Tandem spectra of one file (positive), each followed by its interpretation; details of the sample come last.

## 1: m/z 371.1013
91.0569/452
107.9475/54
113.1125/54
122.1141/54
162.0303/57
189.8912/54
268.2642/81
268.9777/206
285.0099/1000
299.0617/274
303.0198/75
Likely siloxane background ion. Confidence 0.95. Elutes at 15.1 min.

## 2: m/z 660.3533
107.0483/54 [C7H7O+]
135.0800/1000 [C9H11O+]
173.0958/416 [C12H13O+]
191.1064/874 [C12H15O2+ (*C(C)(C)c1ccc(OCC2CO2)cc1)]
209.0964/54 [C15H13O+]
209.1171/631 [C12H17O3+ (*C(C)(C)c1ccc(OCC(O)CO)cc1)]
325.1798/290 [C21H25O3+]
401.6585/45
Likely CC(C)(c1ccc(OCC(O)CO)cc1)c1ccc(OCC(O)COc2ccc(C(C)(C)c3ccc(OCC4CO4)cc3)cc2)cc1 (C39H46O8, [M+NH4]+). Class: Benzene and substituted derivatives. Confidence 0.76. Elutes at 15.1 min.
Ranked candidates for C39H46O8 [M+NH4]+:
CC(C)(c1ccc(OCC(O)CO)cc1)c1ccc(OCC(O)COc2ccc(C(C)(C)c3ccc(OCC4CO4)cc3)cc2)cc1 (76%)
other (24%)

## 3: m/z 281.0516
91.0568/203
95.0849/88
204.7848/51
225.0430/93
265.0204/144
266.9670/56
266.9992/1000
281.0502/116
Likely siloxane background ion. Confidence 0.95. Elutes at 15.1 min.

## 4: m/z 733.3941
107.0487/41 [C7H7O+]
135.0800/1000 [C9H11O+]
147.0801/20
173.0957/172 [C12H13O+]
175.1115/21
191.1064/78 [C12H15O2+]
209.1170/587 [C12H17O3+]
325.1799/240 [C21H25O3+]
457.2383/40
493.2596/31
Tentatively CC(C)(c1ccc(OCC(O)CO)cc1)c1ccc(OCC(O)CCCC(O)COc2ccc(C(C)(C)c3ccc(OCC(O)CO)cc3)cc2)cc1 or a related isomer (C43H56O10, [M+H]+). Class: Benzene and substituted derivatives. Confidence 0.52. Elutes at 15.1 min.

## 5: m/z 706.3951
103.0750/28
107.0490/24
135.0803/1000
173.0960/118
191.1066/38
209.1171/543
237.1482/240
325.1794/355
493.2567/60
Candidate ion formulas, none certain: C41H56NO9+ 0.68. The first would be C41H55NO9 as [M+H]+. Under C41H56NO9+: fragments: 493.2567 C30H37O6+, 325.1794 C21H25O3+, 237.1482 C14H21O3+, 209.1171 C12H17O3+, 173.0960 C12H13O+, 135.0803 C9H11O+. Elutes at 15.2 min.

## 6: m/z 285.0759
107.0485/71 [C7H7O+]
135.0799/105
210.8844/42
228.8942/67
233.8995/70
238.8786/53
242.0565/218 [C14H10O4+•]
267.0642/87 [C16H11O4+]
270.0518/298 [C15H10O5+•]
285.0753/1000 [C16H13O5+ (precursor)]
Tentatively Acacetin, COc1ccc(-c2cc(=O)c3c(O)cc(O)cc3o2)cc1 or a related isomer (C16H12O5, [M+H]+). Confidence 0.53. Elutes at 15.2 min.
Ranked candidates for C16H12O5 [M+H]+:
Acacetin, COc1ccc(-c2cc(=O)c3c(O)cc(O)cc3o2)cc1 (21%)
Genkwanin, COc1cc(O)c2c(=O)cc(-c3ccc(O)cc3)oc2c1 (8%)
other (71%)

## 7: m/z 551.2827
117.0505/65
185.0508/47
211.7903/55
243.8889/59
375.2520/292 [C23H35O4+]
551.2831/1000 [C27H44NaO10+ (precursor)]
Likely formula C27H44O10 ([M+Na]+, ion C27H44NaO10+). This scan alone may not settle the call. Confidence 0.91. Elutes at 15.2 min.

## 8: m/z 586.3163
98.0527/62
129.0013/50
135.0800/1000 [C9H11O+]
191.1063/663 [C12H15O2+]
234.2942/63
267.1381/65 [C18H19O2+]
419.2220/196 [C30H29NO+•]
Tentatively CC(C)(c1ccc(O)cc1)c1ccc(OCC(O)COc2ccc(C(C)(C)c3ccc(OCC4CO4)cc3)cc2)cc1 (C36H40O6, [M+NH4]+). Class: Benzene and substituted derivatives. Confidence 0.56. Elutes at 15.2 min.
Ranked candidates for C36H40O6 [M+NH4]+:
CC(C)(c1ccc(O)cc1)c1ccc(OCC(O)COc2ccc(C(C)(C)c3ccc(OCC4CO4)cc3)cc2)cc1 (56%)
CC1(C)c2ccc(cc2)OCC(O)COc2ccc(cc2)C(C)(C)c2ccc(cc2)OCC(O)COc2ccc1cc2 (12%)
other (32%)

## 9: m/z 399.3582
103.0965/39
296.2949/129 [C19H38NO+]
297.2978/563
311.2944/1000 [C20H39O2+]
Likely formula C23H46N2O3 ([M+H]+, ion C23H47N2O3+). Confidence 0.75. Elutes at 15.2 min.
Ranked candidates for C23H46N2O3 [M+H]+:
pendecamaine, CCCCCCCCCCCCCCCC(=O)NCCC[N+](C)(C)CC(=O)[O-] (30%)
other (70%)

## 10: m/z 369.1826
83.0487/1000 [C5H7O+]
105.0693/107 [C8H9+]
175.0152/386 [C6H8O4P+]
224.0020/41
227.0465/286 [C10H12O4P+]
257.0571/414 [C11H14O5P+]
313.1201/327
324.3273/121
Ion formula probably C19H30O5P+. Confidence 0.67. Elutes at 15.3 min.
Ranked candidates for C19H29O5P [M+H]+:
CC(C)(C)c1ccc(OP2(=O)OCC3(COC3)CO2)c(C(C)(C)C)c1 (in silico) (14%)
other (86%)

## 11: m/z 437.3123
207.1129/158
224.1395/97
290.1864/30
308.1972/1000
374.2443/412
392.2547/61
Candidate ion formulas, none certain: C23H41N4O4+ 0.23. Elutes at 15.3 min.

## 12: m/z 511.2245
83.0487/102 [C5H7O+]
87.0801/41 [C5H11O+]
91.0539/87 [C7H7+]
101.0597/57 [C5H9O2+]
119.0851/1000 [C9H11+]
175.0154/94 [C6H8O4P+]
215.0465/547 [C9H12O4P+]
255.0798/43 [C19H11O+]
275.0680/154 [C11H16O6P+]
293.0941/68
315.0995/188
333.1256/179
393.1465/414 [C27H21O3+]
433.1754/147 [C23H30O6P+]
Ion formula probably C29H36O6P+. Confidence 0.78. Elutes at 15.3 min.
Ranked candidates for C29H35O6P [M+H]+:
CC(C)(c1ccccc1)c1ccc(OP2(=O)OCC(CO)(CO)CO2)c(C(C)(C)c2ccccc2)c1 (in silico) (10%)
other (90%)

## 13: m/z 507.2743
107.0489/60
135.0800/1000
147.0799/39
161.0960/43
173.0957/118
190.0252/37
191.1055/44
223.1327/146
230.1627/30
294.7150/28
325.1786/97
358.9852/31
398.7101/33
Candidate ion formulas, none certain: C31H39O6+ 0.90. Under C31H39O6+: main product ions: 325.1786 C21H25O3+, 223.1327 C13H19O3+, 191.1055 C12H15O2+, 173.0957 C12H13O+, 161.0960 C11H13O+, 135.0800 C9H11O+, 107.0489 C7H7O+. Elutes at 15.4 min.

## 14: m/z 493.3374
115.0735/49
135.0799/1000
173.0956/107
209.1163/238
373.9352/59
Candidate ion formulas, none certain: C25H49O9+ 0.73. The first would be C25H48O9 as [M+H]+. Under C25H49O9+: fragments: 209.1163 C12H17O3+, 173.0956 C12H13O+, 135.0799 C9H11O+. Elutes at 15.4 min.

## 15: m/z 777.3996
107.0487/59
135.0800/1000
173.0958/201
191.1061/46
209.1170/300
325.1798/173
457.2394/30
Low-mass fragments fit 135.0800 C9H11O+, 107.0487 C7H7O+. Elutes at 15.4 min.

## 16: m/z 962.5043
107.0486/65 [C7H7O+]
135.0800/1000 [C9H11O+]
173.0957/158 [C12H13O+]
191.1061/51 [C12H15O2+]
209.1170/898 [C12H17O3+]
325.1797/340 [C21H25O3+]
493.2589/98
Ion formula probably C57H72NO12+. Another ion of the same compound would help confirm this. Confidence 0.89. Elutes at 15.4 min.

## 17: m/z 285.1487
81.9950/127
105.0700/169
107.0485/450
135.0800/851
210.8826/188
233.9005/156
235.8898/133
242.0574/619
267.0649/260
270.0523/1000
Ion formula probably C18H21O3+. This spectrum alone may not be enough to confirm it. Elutes at 15.5 min.

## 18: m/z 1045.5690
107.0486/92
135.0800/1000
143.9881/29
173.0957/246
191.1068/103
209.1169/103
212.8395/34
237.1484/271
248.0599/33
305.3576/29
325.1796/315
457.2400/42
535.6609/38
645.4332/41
Low-mass fragments fit 135.0800 C9H11O+, 107.0486 C7H7O+. Elutes at 15.5 min.

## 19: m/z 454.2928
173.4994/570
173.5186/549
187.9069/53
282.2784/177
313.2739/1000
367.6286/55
Ion formula C21H45NO7P+; adduct and structure open. Elutes at 15.5 min.

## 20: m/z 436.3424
87.8131/55
105.1404/64
149.0229/1000 [C8H5O3+]
166.4193/62
167.0332/83 [C8H7O4+]
173.4931/101
173.5110/470
190.3703/72
Ion formula C26H46NO4+; adduct and structure open. Class: Benzene and substituted derivatives. Confidence 0.94. Elutes at 15.5 min.
Ranked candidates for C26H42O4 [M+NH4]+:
Dinonyl phthalate, CCCCCCCCCOC(=O)c1ccccc1C(=O)OCCCCCCCCC (13%)
2-octadecoxycarbonylbenzoic acid, CCCCCCCCCCCCCCCCCCOC(=O)c1ccccc1C(=O)O (5%)
2-(16-methylheptadecan-7-yloxycarbonyl)benzoic acid, CCCCCCC(CCCCCCCCC(C)C)OC(=O)c1ccccc1C(=O)O (4%)
Octyl decyl phthalate, CCCCCCCCCCOC(=O)c1ccccc1C(=O)OCCCCCCCC (4%)
2-(16-methylheptadecan-8-yloxycarbonyl)benzoic acid, CCCCCCCC(CCCCCCCC(C)C)OC(=O)c1ccccc1C(=O)O (3%)
other (71%)

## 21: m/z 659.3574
82.6202/54
107.0489/89 [C7H7O+]
135.0800/1000 [C9H11O+]
140.6328/55
173.4975/164
173.5164/329
252.5099/60
419.2206/164 [C27H31O4+]
Ion formula C40H51O8+; adduct and structure open. Another ion of the same compound would help confirm this. Confidence 0.94. Elutes at 15.5 min.

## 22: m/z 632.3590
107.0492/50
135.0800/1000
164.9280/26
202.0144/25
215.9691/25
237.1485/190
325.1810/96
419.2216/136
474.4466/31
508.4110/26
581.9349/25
Low-mass fragments fit 135.0800 C9H11O+. Candidate ion formulas, none certain: C33H55NNaO7S+ 0.44. Elutes at 15.6 min.

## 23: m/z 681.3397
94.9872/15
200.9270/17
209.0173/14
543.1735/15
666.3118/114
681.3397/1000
Ion formula C40H50NaO8+; adduct and structure open. Another ion of the same compound would help confirm this. Elutes at 15.6 min.

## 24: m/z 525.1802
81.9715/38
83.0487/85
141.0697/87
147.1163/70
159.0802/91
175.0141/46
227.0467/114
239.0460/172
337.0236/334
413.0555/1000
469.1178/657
Ion formula probably C25H35O8P2+. Elutes at 15.6 min.

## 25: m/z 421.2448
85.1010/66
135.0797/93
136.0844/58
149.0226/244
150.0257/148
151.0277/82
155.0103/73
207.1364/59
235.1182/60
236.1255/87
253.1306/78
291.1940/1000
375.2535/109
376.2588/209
Low-mass fragments fit 149.0226 C8H5O3+, 135.0797 C9H11O+, 85.1010 C6H13+. Commonly read as 149.0226 (phthalate), though other structures fit. Candidate ion formulas, none certain: C21H33N4O5+ 0.14. Elutes at 15.6 min.

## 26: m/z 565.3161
107.0488/50 [C7H7O+]
135.0800/1000 [C9H11O+]
145.0647/21
147.0798/42 [C10H11O+]
159.0804/40
173.0957/203 [C12H13O+]
175.1106/26
191.1062/57 [C12H15O2+]
209.1173/67 [C12H17O3+]
282.2792/166
309.3254/47
310.3105/198
325.1796/111 [C21H25O3+]
457.2381/98
Likely formula C34H44O7 ([M+H]+, ion C34H45O7+). Confidence 0.77. Elutes at 15.6 min.

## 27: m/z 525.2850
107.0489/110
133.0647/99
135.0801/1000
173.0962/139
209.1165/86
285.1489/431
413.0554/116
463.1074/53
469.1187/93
Low-mass fragments fit 135.0801 C9H11O+, 107.0489 C7H7O+. Elutes at 15.7 min.

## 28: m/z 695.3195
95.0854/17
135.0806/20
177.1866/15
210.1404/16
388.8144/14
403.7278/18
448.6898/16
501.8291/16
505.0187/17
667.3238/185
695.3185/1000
Precursor loses CO to 667.3238. Low-mass fragments fit 95.0854 C7H11+. Elutes at 15.7 min.

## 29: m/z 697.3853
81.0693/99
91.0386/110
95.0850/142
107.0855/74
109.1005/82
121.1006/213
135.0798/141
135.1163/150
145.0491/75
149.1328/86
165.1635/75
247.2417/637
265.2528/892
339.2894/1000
Low-mass fragments fit 165.1635 C12H21+, 145.0491 C6H9O4+, 135.1163 C10H15+, 135.0798 C9H11O+, 121.1006 C9H13+, 109.1005 C8H13+, 107.0855 C8H11+, 95.0850 C7H11+, 91.0386 C3H7O3+, 81.0693 C6H9+. Elutes at 15.7 min.

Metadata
Source: Sorghum bicolor
Instrument: Orbitrap Fusion
Method: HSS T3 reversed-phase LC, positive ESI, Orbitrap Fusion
Strain: accession PI29
Material: root
Dataset: Sorghum Root Metabolomics
MassIVE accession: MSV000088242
